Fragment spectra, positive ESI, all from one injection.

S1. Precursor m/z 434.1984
++ (4-15%):
81.0698 [C6H9+] 88.0392 [C3H6NO2+] 93.0698 [C7H9+] 95.0854 [C7H11+] 107.0854 [C8H11+] 133.0645 [C9H9O+] 159.1012 [C8H15O3+] 164.0371 [C5H10NO3S+] 209.1528 [C13H21O2+] 269.1562 [C15H25O2S+] 271.1686 [C18H23O2+] 271.2050 [C19H27O+] 287.1671 [C15H27O3S+] 295.2031 434.1999 [C23H32NO5S+ (precursor)]
+++ (15-50%):
122.0268 [C3H8NO2S+] 130.0497 [C5H8NO3+] 157.0647 [C11H9O+] 159.0803 [C11H11O+] 417.2068
++++ (50-100%):
253.1581 [C18H21O+] 313.2154 [C21H29O2+]
-> Tentative composition C23H32NO5S+. Observed at 699 s.

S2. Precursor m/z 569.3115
+++ (15-50%):
83.0490 [C5H7O+] 95.0854 [C7H11+] 107.0853 [C8H11+] 109.1011 [C8H13+] 121.1009 [C9H13+] 123.0806 [C8H11O+] 125.0959 [C8H13O+] 133.1009 [C10H13+] 137.0961 [C9H13O+] 205.1217 [C13H17O2+] 426.2089 453.3439 471.3021 471.3497 489.3563 [C30H49O5+ (loss of SO3)] 533.2946 [C30H45O6S+ (loss of 2 H2O)] 551.2228 551.3085
++++ (50-100%):
390.1876 408.1982 515.2018 533.2127
-> Tentative composition C30H49O8S+. Observed at 703 s.

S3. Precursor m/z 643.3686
+ (0-4%):
121.1011
++ (4-15%):
69.0700 [C5H9+] 126.0549 141.0180 [C6H5O4+] 204.0867 251.1799 [C19H23+] 253.1950 [C19H25+] 269.1898 [C19H25O+] 287.1986 291.1699 327.2316 [C22H31O2+] 349.2885 [C26H37+] 383.2950 [C26H39O2+] 385.3088 [C26H41O2+] 449.3257 [C27H45O5+] 545.3060
+++ (15-50%):
271.2048 [C19H27O+] 289.2157 [C19H29O2+] 367.2990 [C26H39O+] 395.2937 413.3033 [C27H41O3+]
++++ (50-100%):
431.3147 [C27H43O4+]
-> Ion C33H55O12+, likely [M+H]+ of C33H54O12; structure open. Class: Steroids and steroid derivatives. Observed at 699 s.

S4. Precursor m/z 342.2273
++ (4-15%):
60.0810 [C3H10N+] 69.0699 [C5H9+] 81.0697 [C6H9+] 85.0284 [C4H5O2+] 93.0697 [C7H9+] 95.0854 [C7H11+] 107.0853 [C8H11+] 111.1168 [C8H15+] 119.0852 [C9H11+] 121.1009 [C9H13+] 122.0267 127.0747 [C7H11O2+] 147.1168 [C11H15+] 161.1323 [C12H17+] 163.1112 [C11H15O+] 185.1323 [C14H17+] 203.1422 217.1580 [C15H21O+] 227.0902 [C11H15O5+]
+++ (15-50%):
139.1116 [C9H15O+] 221.1532 [C14H21O2+]
++++ (50-100%):
342.2257 [C18H32NO5+ (precursor)]
-> Ion C18H32NO5+, likely [M+H]+ of C18H31NO5; structure open. Observed at 702 s.

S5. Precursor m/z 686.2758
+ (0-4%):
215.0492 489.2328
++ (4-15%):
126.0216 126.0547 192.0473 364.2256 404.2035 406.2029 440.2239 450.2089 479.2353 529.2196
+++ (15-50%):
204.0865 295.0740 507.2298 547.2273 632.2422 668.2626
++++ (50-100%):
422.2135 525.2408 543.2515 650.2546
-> Losses from the precursor: 2 H2O to 650.2546. By mass alone: 126.0547 C6H8NO2+. Formula: undetermined. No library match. Observed at 702 s.

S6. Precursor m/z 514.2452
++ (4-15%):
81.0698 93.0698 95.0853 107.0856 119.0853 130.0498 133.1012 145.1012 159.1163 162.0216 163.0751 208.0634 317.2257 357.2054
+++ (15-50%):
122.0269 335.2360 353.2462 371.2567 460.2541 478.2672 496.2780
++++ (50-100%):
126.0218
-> By mass alone: 159.1163 C12H15+, 145.1012 C11H13+, 133.1012 C10H13+, 130.0498 C5H8NO3+, 119.0853 C9H11+, 107.0856 C8H11+, 95.0853 C7H11+, 93.0698 C7H9+, 81.0698 C6H9+. Formula: undetermined. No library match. Observed at 707 s.

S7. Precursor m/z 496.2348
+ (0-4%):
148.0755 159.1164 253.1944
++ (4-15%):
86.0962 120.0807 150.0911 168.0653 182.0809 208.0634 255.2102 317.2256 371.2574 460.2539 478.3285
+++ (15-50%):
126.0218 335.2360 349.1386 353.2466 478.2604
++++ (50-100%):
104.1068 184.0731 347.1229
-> By mass alone: 168.0653 C8H10NO3+, 150.0911 C9H12NO+, 120.0807 C8H10N+, 104.1068 C5H14NO+, 86.0962 C5H12N+. Possible markers: 104.1068 (choline). Formula: undetermined. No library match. Observed at 703 s.

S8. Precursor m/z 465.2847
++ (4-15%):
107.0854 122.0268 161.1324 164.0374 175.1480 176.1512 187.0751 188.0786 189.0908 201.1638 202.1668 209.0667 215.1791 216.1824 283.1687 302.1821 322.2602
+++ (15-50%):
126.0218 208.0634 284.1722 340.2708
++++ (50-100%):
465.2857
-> By mass alone: 161.1324 C12H17+, 107.0854 C8H11+. Formula: undetermined. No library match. Observed at 704 s.

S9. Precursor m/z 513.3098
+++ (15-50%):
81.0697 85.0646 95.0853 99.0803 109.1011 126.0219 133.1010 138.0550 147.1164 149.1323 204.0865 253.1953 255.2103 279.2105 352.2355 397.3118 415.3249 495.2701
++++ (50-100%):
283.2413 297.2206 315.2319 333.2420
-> By mass alone: 149.1323 C11H17+, 147.1164 C11H15+, 138.0550 C7H8NO2+, 133.1010 C10H13+, 109.1011 C8H13+, 99.0803 C6H11O+, 95.0853 C7H11+, 85.0646 C5H9O+, 81.0697 C6H9+. Candidate ion formulas, none certain: C25H45N4O5S+ (90% of fragment height). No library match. Observed at 704 s.

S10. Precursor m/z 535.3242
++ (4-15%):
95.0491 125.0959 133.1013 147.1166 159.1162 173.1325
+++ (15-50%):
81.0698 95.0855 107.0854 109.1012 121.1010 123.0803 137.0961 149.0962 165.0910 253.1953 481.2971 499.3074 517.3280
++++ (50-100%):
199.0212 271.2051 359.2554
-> By mass alone: 173.1325 C13H17+, 165.0910 C10H13O2+, 159.1162 C12H15+, 149.0962 C10H13O+, 147.1166 C11H15+, 137.0961 C9H13O+, 133.1013 C10H13+, 125.0959 C8H13O+, 123.0803 C8H11O+, 121.1010 C9H13+, 109.1012 C8H13+, 107.0854 C8H11+, 95.0855 C7H11+, 95.0491 C6H7O+, 81.0698 C6H9+. Candidate ion formulas, none certain: C28H48NaO8+ (86% of fragment height). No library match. Observed at 699 s.

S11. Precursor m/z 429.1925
+++ (15-50%):
81.0698 [C6H9+] 85.0647 [C5H9O+] 95.0853 [C7H11+] 107.0855 [C8H11+] 109.1012 [C8H13+] 119.0854 [C9H11+] 121.1012 [C9H13+] 133.1009 [C10H13+] 145.1011 [C11H13+] 147.1168 [C11H15+] 159.1166 [C12H15+] 250.1516 255.2109 [C19H27+] 285.1836 [C19H25O2+] 295.2041 331.2275 [C21H31O3+ (loss of H2O4S)] 336.2388 429.1929 [C21H33O7S+ (precursor)]
++++ (50-100%):
253.1948 [C19H25+] 313.2158 393.2795 411.2894
-> Ion C21H33O7S+, likely [M+H]+ of C21H32O7S; structure open. This scan alone may not settle the call. Observed at 705 s.

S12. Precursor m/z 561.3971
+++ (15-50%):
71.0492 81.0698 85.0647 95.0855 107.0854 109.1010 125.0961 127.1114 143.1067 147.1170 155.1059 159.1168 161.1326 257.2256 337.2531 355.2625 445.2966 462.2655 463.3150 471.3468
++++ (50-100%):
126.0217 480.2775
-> By mass alone: 161.1326 C12H17+, 159.1168 C12H15+, 147.1170 C11H15+, 143.1067 C8H15O2+, 127.1114 C8H15O+, 125.0961 C8H13O+, 109.1010 C8H13+, 107.0854 C8H11+, 95.0855 C7H11+, 85.0647 C5H9O+, 81.0698 C6H9+, 71.0492 C4H7O+. Formula: undetermined. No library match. Observed at 702 s.

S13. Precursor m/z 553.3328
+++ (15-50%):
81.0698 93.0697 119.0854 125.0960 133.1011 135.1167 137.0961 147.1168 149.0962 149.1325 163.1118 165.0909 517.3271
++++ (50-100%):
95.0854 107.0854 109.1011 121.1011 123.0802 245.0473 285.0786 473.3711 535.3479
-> By mass alone: 163.1118 C11H15O+, 149.1325 C11H17+, 149.0962 C10H13O+, 147.1168 C11H15+, 137.0961 C9H13O+, 135.1167 C10H15+, 133.1011 C10H13+, 125.0960 C8H13O+, 123.0802 C8H11O+, 121.1011 C9H13+, 119.0854 C9H11+, 109.1011 C8H13+, 107.0854 C8H11+, 95.0854 C7H11+, 93.0697 C7H9+, 81.0698 C6H9+. Formula: undetermined. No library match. Observed at 701 s.

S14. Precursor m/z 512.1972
++ (4-15%):
75.0440 [C3H7O2+] 126.0547 [C6H8NO2+] 144.0654 [C6H10NO3+] 208.0636 243.1739 [C17H23O+] 323.2354 366.1385 [C14H24NO10+] 386.1989 387.2523 414.3068 448.2510 458.2373
+++ (15-50%):
186.0759 [C8H12NO4+] 333.2205 351.2308 369.2416 476.2468 494.2565
++++ (50-100%):
126.0218 138.0549 [C7H8NO2+] 168.0653 [C8H10NO3+] 204.0864 [C8H14NO5+]
-> Ion C20H34NO14+, likely [M+H]+ of C20H33NO14; structure open. Class: Organooxygen compounds. Observed at 698 s.

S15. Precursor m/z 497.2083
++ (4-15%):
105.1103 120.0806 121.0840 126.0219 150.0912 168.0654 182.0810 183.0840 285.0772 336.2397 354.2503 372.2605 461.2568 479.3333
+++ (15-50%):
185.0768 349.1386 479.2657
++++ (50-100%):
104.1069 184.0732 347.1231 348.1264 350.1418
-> By mass alone: 168.0654 C8H10NO3+, 150.0912 C9H12NO+, 120.0806 C8H10N+, 104.1069 C5H14NO+. Possible markers: 104.1069 (choline). Formula: undetermined. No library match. Observed at 705 s.

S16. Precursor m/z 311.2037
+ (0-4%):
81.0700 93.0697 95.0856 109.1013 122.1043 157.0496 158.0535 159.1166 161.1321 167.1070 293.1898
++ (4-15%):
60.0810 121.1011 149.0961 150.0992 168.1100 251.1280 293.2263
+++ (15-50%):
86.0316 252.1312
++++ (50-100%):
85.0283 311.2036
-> Losses from the precursor: C3H9N to 252.1312. By mass alone: 167.1070 C10H15O2+, 149.0961 C10H13O+, 121.1011 C9H13+, 93.0697 C7H9+, 85.0283 C4H5O2+, 60.0810 C3H10N+. Possible markers: 85.0283 (the acylcarnitine marker). Formula: undetermined. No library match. Observed at 705 s.

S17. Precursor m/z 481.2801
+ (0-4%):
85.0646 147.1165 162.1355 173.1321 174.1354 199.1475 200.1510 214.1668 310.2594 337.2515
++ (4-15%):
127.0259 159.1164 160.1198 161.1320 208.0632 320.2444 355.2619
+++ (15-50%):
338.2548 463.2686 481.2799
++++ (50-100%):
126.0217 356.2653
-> Losses from the precursor: H2O to 463.2686. By mass alone: 159.1164 C12H15+. Formula: undetermined. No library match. Observed at 703 s.

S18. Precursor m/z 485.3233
+++ (15-50%):
93.0698 [C7H9+] 95.0855 [C7H11+] 107.0854 [C8H11+] 109.1012 [C8H13+] 119.0854 [C9H11+] 121.1011 [C9H13+] 123.0805 [C8H11O+] 125.0960 [C8H13O+] 127.1115 [C8H15O+] 133.1011 [C10H13+] 137.0959 [C9H13O+] 145.1011 [C11H13+] 147.1167 [C11H15+] 149.0961 [C10H13O+] 151.1115 [C10H15O+] 159.1164 [C12H15+] 163.1115 [C11H15O+] 179.1064 [C11H15O2+] 369.2427 [C24H33O3+] 449.3055 [C30H41O3+ (loss of 2 H2O)]
++++ (50-100%):
387.2520 [C24H35O4+ (loss of C6H10O)] 467.3200
-> Tentative composition C30H45O5+. May be an in-source fragment. Observed at 706 s.

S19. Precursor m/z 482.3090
++ (4-15%):
76.0392 [C2H6NO2+] 147.1168 [C11H15+] 161.1324 [C12H17+] 175.1482 [C13H19+] 201.1634 [C15H21+] 208.0636 215.1789 [C16H23+] 227.1427 [C16H19O+] 253.1581 [C18H21O+] 321.2560 [C24H33+] 337.2517 [C24H33O+] 355.2625 [C24H35O2+] 446.2890 [C26H40NO5+ (loss of 2 H2O)]
+++ (15-50%):
128.0176 317.2255 [C24H29+] 339.2662 353.2466 [C24H33O2+]
++++ (50-100%):
126.0218 335.2361 [C24H31O+] 410.2681 [C26H36NO3+ (loss of H8O4)] 428.2787 [C26H38NO4+ (loss of 3 H2O)] 464.2815
-> Ion C26H44NO7+, likely [M+H]+ of C26H43NO7; structure open. Observed at 700 s.

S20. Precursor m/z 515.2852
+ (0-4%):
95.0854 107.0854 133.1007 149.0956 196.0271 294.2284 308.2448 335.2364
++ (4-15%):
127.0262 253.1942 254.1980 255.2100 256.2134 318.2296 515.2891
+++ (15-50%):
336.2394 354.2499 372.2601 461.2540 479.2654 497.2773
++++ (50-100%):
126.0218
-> Losses from the precursor: 2 H2O to 479.2654, 3 H2O to 461.2540. Formula: undetermined. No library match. Observed at 702 s.

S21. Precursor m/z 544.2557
++ (4-15%):
81.0698 [C6H9+] 109.1012 [C8H13+] 126.0218 [C2H8NO3S+] 127.1117 [C8H15O+] 130.0497 [C5H8NO3+] 145.1011 [C11H13+] 159.1161 [C12H15+] 229.1586 [C16H21O+] 317.2260 [C24H29+] 451.2121 464.3056 498.2656 508.2514 [C26H38NO9+ (loss of H4S)] 526.2589
+++ (15-50%):
410.2681 428.2785 544.2604 [C26H42NO9S+ (precursor)]
++++ (50-100%):
76.0393 [C2H6NO2+] 335.2359 [C24H31O+] 353.2470 [C24H33O2+] 371.2571 [C24H35O3+] 446.2913 [C26H40NO5+ (loss of H2O4S)]
-> Tentative composition C26H42NO9S+. Class: Steroids and steroid derivatives. Observed at 701 s.
Candidates for C26H41NO9S [M+H]+, with the chance of each: Glycocholenate sulfate, CC(C=CC(=O)NCC(=O)O)C1CCC2C3C(O)CC4CC(OS(=O)(=O)O)CCC4(C)C3CC(O)C12C: 16%; CC(CCC(=O)NCC(=O)O)C1CCC2C3C(O)C=C4CC(OS(=O)(=O)O)CCC4(C)C3CC(O)C12C: 5%; other: 79%

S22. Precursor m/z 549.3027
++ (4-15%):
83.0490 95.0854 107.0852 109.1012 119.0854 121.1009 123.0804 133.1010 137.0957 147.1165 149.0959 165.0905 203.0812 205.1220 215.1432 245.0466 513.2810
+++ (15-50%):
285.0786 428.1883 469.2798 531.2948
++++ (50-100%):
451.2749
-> Losses from the precursor: 2 H2O to 513.2810. By mass alone: 149.0959 C10H13O+, 147.1165 C11H15+, 137.0957 C9H13O+, 133.1010 C10H13+, 123.0804 C8H11O+, 121.1009 C9H13+, 119.0854 C9H11+, 109.1012 C8H13+, 107.0852 C8H11+, 95.0854 C7H11+, 83.0490 C5H7O+. Formula: undetermined. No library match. Observed at 704 s.

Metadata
Source: Homo sapiens
Material: meconium
Method: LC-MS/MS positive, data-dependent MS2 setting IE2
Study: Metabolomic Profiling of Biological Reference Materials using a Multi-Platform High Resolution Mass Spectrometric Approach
